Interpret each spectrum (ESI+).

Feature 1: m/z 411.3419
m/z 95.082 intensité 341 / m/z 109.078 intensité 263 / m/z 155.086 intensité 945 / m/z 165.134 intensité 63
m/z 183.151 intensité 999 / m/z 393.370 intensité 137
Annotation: Ion formula C25H47O4+; adduct and structure open. A better scan would help confirm this. Some main peaks are unassigned, so the spectrum may be mixed. RT = 3542 s

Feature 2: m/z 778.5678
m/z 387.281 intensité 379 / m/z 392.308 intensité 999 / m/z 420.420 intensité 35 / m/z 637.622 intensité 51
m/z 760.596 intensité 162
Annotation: Ion formula C45H81NO7P+; adduct and structure open. A better scan would help confirm this. RT = 3544 s

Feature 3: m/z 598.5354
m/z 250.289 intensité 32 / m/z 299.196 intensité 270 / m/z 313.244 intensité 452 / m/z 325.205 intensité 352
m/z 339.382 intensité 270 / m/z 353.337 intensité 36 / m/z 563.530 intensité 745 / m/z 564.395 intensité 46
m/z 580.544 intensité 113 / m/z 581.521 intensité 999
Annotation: Ion formula probably C36H72NO5+. A better scan would help confirm this. Some main peaks are unassigned, so the spectrum may be mixed. RT = 3555 s

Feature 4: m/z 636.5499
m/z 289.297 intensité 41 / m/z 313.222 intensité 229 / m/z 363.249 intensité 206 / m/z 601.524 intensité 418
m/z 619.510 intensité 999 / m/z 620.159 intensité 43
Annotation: Ion formula probably C39H74NO5+. Some main peaks are unassigned, so the spectrum may be mixed. RT = 3557 s

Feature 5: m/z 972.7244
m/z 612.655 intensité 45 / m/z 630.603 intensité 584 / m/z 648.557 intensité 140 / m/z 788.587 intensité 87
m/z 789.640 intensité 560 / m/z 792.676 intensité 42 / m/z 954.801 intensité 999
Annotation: Ion formula C54H102NO13+; adduct and structure open. A better scan would help confirm this. RT = 3561 s

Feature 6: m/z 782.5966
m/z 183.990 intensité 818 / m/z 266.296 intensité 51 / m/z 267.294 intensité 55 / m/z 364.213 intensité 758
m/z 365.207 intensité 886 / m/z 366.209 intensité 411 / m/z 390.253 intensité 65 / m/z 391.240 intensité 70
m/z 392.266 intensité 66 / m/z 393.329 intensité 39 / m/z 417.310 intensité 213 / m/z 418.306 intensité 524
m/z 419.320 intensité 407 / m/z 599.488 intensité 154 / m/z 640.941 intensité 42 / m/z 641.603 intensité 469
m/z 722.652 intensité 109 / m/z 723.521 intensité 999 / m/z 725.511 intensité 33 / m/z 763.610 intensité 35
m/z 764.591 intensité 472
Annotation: Ion formula probably C45H85NO7P+. A better scan would help confirm this. Confidence 0.70. RT = 3563 s

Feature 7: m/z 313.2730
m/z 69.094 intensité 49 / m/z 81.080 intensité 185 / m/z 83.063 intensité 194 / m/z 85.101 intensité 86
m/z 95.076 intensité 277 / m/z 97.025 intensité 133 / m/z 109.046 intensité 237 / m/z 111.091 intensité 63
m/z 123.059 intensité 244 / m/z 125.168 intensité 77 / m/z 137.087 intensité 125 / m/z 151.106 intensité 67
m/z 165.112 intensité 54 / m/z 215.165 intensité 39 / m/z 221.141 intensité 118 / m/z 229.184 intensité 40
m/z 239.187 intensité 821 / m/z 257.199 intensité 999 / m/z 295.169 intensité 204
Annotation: Ion formula C19H37O3+; adduct and structure open. A better scan would help confirm this. Some main peaks are unassigned, so the spectrum may be mixed. RT = 3566 s

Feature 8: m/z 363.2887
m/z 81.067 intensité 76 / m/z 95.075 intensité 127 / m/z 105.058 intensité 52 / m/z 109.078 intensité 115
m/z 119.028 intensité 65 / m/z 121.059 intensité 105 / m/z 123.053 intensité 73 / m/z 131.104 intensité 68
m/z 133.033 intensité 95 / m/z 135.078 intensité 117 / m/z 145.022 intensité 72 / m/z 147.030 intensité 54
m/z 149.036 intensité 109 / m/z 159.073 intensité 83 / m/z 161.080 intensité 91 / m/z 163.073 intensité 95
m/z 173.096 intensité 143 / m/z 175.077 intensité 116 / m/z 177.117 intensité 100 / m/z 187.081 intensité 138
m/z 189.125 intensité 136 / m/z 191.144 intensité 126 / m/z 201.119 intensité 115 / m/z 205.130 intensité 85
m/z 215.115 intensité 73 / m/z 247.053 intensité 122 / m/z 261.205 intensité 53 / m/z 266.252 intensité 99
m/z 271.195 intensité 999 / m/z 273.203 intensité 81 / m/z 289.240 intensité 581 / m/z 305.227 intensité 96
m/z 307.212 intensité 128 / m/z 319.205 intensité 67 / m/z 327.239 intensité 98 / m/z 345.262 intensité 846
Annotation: Ion formula C23H39O3+; adduct and structure open. A better scan would help confirm this. Some main peaks are unassigned, so the spectrum may be mixed. RT = 3567 s

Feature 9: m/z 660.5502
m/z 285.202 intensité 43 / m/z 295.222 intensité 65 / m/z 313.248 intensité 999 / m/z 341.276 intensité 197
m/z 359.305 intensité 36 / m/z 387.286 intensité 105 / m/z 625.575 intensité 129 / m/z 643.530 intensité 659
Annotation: Ion formula C41H74NO5+; adduct and structure open. A better scan would help confirm this. Some main peaks are unassigned, so the spectrum may be mixed. RT = 3569 s

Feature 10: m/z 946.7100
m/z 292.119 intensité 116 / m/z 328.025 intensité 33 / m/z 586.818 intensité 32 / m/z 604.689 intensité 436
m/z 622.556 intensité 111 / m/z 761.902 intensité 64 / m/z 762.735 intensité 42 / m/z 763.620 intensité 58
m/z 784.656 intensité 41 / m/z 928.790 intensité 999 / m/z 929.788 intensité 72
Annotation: Ion formula probably C52H100NO13+. A better scan would help confirm this. Some main peaks are unassigned, so the spectrum may be mixed. RT = 3569 s

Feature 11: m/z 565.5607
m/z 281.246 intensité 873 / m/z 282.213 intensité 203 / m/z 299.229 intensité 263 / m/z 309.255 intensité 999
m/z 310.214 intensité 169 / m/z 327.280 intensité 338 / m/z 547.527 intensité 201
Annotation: Ion formula C36H73N2O2+; adduct and structure open. A better scan would help confirm this. RT = 3575 s

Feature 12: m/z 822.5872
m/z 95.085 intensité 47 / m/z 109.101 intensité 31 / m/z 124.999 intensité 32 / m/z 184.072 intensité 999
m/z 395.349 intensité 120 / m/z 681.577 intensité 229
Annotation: Main product ions: 395.349 C25H47O3+, 184.072 C5H15NO4P+, 95.085 C7H11+. Ion formula probably C47H85NO8P+. RT = 3577 s

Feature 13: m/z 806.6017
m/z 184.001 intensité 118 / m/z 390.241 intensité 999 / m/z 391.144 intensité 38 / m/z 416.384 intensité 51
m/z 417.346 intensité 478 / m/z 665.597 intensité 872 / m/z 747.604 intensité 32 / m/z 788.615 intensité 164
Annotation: Ion formula probably C47H85NO7P+. Likely class: Glycerophospholipids. A better scan would help confirm this. Confidence 0.84. RT = 3577 s

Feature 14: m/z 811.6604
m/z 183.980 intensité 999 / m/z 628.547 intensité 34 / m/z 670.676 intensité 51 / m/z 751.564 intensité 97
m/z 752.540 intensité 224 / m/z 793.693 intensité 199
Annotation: Ion formula probably C47H92N2O6P+. This ion alone may not settle the call. RT = 3579 s

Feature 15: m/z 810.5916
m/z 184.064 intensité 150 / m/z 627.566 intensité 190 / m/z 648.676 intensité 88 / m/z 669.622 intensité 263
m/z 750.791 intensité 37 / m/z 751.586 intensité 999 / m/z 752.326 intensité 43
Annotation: A weak lead: PC 38:4, C46H84NO8P, [M+H]+. Confidence 0.59. RT = 3580 s

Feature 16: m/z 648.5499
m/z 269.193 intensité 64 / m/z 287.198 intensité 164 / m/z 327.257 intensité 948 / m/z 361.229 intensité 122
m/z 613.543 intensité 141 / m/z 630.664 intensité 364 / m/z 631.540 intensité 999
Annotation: Ion formula probably C40H74NO5+. Some main peaks are unassigned, so the spectrum may be mixed. RT = 3581 s

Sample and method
Source: Mus musculus
Method: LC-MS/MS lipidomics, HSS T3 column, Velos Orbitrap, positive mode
Material: lung
Strain: C57BL/6J
Project: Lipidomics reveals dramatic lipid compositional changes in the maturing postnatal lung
